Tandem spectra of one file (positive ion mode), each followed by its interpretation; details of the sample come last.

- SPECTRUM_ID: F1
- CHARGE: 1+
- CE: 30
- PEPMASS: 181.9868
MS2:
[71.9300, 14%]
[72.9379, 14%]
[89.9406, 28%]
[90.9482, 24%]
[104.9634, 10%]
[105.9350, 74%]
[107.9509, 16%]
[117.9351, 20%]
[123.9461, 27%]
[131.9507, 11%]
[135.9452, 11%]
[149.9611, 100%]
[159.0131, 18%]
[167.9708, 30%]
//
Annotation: Reads as inorganic or metal-containing ion. Confidence 0.80. It comes off at 19.9 min.

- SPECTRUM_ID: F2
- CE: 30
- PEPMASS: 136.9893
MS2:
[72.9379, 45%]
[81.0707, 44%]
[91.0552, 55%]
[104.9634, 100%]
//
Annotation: Probably not a sample metabolite as such: iron adduct ion, FeC2H9O3+. This scan alone may not settle the call. Confidence 0.95. It comes off at 19.9 min.

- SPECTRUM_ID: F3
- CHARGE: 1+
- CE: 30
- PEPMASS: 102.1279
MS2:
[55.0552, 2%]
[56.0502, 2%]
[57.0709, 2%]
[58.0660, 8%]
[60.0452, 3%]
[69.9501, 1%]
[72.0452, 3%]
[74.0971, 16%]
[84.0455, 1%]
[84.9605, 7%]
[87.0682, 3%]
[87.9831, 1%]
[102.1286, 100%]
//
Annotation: Best ion formula, uncertain: C6H16N+. Likely class: Organonitrogen compounds. Confidence 0.66. It comes off at 19.9 min.
Ranked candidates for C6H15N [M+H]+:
Triethylamine, CCN(CC)CC 0.39
other 0.61
Annotated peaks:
m/z 55.0552 C4H7+ (loss of C2H9N)
m/z 57.0709 C4H9+ (loss of C2H7N)
m/z 58.0660 C3H8N+ (loss of C3H8)
m/z 74.0971 C4H12N+ (loss of C2H4)
m/z 102.1286 C6H16N+ (precursor)

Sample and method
Species: Homo sapiens
Instrument: Agilent 6545 QTOF
Strain: MDA-MB-231
Genotype: control (empty vector)
Extract: 80% methanol
Material: breast cancer cells
Sample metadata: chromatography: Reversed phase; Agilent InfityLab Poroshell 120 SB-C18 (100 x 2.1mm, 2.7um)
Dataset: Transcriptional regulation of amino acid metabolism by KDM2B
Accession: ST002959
